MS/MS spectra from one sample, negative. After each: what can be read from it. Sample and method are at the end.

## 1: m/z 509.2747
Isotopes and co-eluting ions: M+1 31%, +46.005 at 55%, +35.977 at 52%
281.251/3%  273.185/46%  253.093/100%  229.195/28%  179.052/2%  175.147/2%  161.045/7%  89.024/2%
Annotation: Probably MGMG 18:5, C27H42O9, as [M-H]-. Confidence 0.80. Eluted at 92 s. Collision energy 30.
Annotated peaks: 161.045: C6H9O5-; 229.195: C17H25-; 253.093: C9H17O8-; 273.185: C18H25O2-

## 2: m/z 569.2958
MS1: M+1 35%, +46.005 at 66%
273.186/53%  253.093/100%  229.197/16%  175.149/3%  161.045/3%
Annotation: Tentatively the lipid MGMG 18:5 (C27H42O9, [M+CH3COO]-). Confidence 0.57. Eluted at 92 s. Collision energy 30.
Annotated peaks: 229.197: C17H25-; 253.093: C9H17O8-; 273.186: C18H25O2-

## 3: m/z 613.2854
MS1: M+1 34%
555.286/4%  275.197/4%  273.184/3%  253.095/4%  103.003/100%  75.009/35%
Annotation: Candidate ion formulas, none certain: C31H41N4O9- (score 0.08, explains 100%). By mass alone: 103.003 C3H3O4-, 75.009 C2H3O3-. Eluted at 92 s. Collision energy 30.

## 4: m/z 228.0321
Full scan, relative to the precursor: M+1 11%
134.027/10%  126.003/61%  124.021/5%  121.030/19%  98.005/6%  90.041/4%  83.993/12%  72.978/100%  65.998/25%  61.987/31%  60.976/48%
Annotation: Ion formula C9H10NO4S-; adduct and structure open. A better scan would help confirm this. Eluted at 92 s. Collision energy 30.

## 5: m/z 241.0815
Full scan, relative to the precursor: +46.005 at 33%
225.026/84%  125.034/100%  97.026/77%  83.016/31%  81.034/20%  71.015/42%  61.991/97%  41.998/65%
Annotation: Ion formula C10H13N2O5-; adduct and structure open. A better scan would help confirm this. Some main peaks are unassigned, so the spectrum may be mixed. Eluted at 92 s. Collision energy 30.

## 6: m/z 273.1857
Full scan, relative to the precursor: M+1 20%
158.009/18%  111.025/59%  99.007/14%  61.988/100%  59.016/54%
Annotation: Ion formula probably C18H25O2-. Some main peaks are unassigned, so the spectrum may be mixed. Eluted at 93 s. Collision energy 30.

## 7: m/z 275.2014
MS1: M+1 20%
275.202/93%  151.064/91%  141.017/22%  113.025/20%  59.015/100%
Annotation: Ion formula probably C18H27O2-. A better scan would help confirm this. Eluted at 93 s. Collision energy 30.

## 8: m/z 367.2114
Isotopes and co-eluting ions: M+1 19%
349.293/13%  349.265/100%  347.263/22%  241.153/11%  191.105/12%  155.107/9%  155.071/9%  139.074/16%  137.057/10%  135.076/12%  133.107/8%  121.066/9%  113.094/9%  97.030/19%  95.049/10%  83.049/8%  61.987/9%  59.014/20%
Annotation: Ion formula probably C20H31O6-. Some main peaks are unassigned, so the spectrum may be mixed. Eluted at 93 s. Collision energy 30.

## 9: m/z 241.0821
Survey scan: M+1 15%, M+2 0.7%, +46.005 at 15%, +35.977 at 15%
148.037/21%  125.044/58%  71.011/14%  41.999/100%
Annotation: Ion formula probably C10H13N2O5-. Confidence 0.54. Eluted at 94 s. Collision energy 30.
Chance of each structure for C10H14N2O5 [M-H]-: Thymidine, Cc1cn(C2CC(O)C(CO)O2)c(=O)[nH]c1=O, p=0.36; something else, p=0.64
Annotated peaks: 41.999: CNO-

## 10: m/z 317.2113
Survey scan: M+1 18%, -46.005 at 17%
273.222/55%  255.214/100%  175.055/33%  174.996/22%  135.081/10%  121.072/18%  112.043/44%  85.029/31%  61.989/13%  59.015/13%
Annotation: Ion formula C20H29O3-; adduct and structure open. Eluted at 94 s. Collision energy 30.

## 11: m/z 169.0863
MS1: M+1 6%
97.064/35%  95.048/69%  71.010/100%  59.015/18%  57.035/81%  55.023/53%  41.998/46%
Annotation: Ion formula C9H13O3-; adduct and structure open. Some main peaks are unassigned, so the spectrum may be mixed. Eluted at 95 s. Collision energy 30.

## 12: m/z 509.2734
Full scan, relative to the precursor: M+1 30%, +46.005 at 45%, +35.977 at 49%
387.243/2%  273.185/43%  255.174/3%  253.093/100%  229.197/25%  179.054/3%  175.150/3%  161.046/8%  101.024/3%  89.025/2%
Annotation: Probably MGMG 18:5, C27H42O9, as [M-H]-. Confidence 0.80. Eluted at 95 s. Collision energy 30.
Annotated peaks: 161.046: C6H9O5-; 253.093: C9H17O8-; 273.185: C18H25O2-

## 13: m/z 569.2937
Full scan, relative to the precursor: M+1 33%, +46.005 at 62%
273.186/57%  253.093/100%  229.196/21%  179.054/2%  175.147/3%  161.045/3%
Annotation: Tentatively the lipid MGMG 18:5 (C27H42O9, [M+CH3COO]-). Confidence 0.57. Eluted at 95 s. Collision energy 30.
Annotated peaks: 229.196: C17H25-; 253.093: C9H17O8-; 273.186: C18H25O2-

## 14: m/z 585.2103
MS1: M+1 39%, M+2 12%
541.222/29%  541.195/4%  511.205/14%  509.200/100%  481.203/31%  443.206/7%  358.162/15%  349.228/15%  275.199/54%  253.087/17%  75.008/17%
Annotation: Mass differences fit CO2 to 541.222. By mass alone: 75.008 C2H3O3-. Eluted at 96 s. Collision energy 30.

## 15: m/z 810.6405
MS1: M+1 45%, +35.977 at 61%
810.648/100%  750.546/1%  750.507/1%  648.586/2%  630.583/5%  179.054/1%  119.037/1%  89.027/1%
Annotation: Probably HexCer 41:2;O3, C47H89NO9, as [M-H]-. Confidence 0.82. Eluted at 96 s. Collision energy 30.
Annotated peaks: 119.037: C7H5NO-•; 630.583: C41H76NO3-; 648.586: C45H76O2-•; 810.648: precursor

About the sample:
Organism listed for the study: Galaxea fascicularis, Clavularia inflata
Mass spectrometer: ABI Sciex 6600 TripleTOF
Treatment: heat stress (33 °C)
Time: 72 h
Method: HILIC, negative mode
Material: whole coral holobiont
Sample: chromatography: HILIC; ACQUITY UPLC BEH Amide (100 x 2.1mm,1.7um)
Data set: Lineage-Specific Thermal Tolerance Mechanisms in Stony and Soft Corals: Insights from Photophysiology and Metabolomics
